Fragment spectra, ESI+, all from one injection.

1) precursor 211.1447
strong (>30%): 211.146 [C11H19N2O2+ (precursor)]
medium (5-30%): 70.066 [C4H8N+ (loss of C7H11NO2)] 86.097 [C5H12N+ (loss of C6H7NO2)] 91.883 128.951 183.149 [C10H19N2O+ (loss of CO)]
weak (<5%): 53.915 70.063 155.155 [C9H19N2+ (loss of C2O2)]
What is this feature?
[M+H]+ of C11H18N2O2; a weak lead is Cyclo(proline-leucine), CC(C)CC1NC(=O)C2CCCN2C1=O or something close to it. It comes off at 58.7 min.
Chance of each structure for C11H18N2O2 [M+H]+: 0.52 Cyclo(proline-leucine), CC(C)CC1NC(=O)C2CCCN2C1=O; 0.03 CCCCC1NC(=O)C2CCCN2C1=O; 0.45 not listed

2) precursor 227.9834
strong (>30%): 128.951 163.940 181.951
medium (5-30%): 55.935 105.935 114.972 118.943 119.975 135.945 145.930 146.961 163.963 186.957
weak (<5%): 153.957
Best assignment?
Likely inorganic or metal-containing ion. It comes off at 58.7 min.

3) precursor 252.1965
strong (>30%): 83.050 [C5H7O+ (loss of C10H19NO)] 86.097 [C5H12N+ (loss of C10H14O2)] 211.144
medium (5-30%): 70.066 98.061 [C5H8NO+ (loss of C10H18O)] 111.045 121.102 [C9H13+ (loss of C6H13NO2)] 210.185 [C13H24NO+ (loss of C2H2O)]
weak (<5%): 137.061 176.863
Best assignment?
The ion is C15H26NO2+. It comes off at 58.7 min.

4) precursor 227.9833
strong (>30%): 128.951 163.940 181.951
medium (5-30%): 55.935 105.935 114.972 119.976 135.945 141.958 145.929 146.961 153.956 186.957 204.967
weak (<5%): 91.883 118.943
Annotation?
Likely inorganic or metal-containing ion. It comes off at 58.6 min.

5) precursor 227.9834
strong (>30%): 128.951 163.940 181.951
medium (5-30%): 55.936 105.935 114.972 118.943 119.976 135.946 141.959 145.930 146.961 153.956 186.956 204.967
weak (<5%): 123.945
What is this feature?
Likely inorganic or metal-containing ion. It comes off at 58.6 min.

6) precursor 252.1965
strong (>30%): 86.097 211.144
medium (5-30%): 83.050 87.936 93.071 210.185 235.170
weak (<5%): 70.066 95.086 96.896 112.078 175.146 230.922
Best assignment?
The ion is C15H26NO2+. A better scan would help confirm this. Some main peaks are unassigned, so the spectrum may be mixed. It comes off at 58.6 min.

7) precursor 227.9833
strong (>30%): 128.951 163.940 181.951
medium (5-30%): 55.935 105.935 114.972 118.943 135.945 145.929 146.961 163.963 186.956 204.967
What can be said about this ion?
Likely inorganic or metal-containing ion. It comes off at 58.7 min.

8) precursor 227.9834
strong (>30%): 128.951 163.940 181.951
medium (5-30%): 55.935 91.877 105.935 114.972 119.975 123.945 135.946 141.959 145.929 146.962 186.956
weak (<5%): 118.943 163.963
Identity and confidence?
Likely inorganic or metal-containing ion. It comes off at 58.7 min.

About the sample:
Sample origin: Streptomyces coelicolor
MS platform: Diones UltiMate 3000
Preparation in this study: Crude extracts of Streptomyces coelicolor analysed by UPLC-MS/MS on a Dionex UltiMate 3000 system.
Title: Streptomyces data August 2019
MassIVE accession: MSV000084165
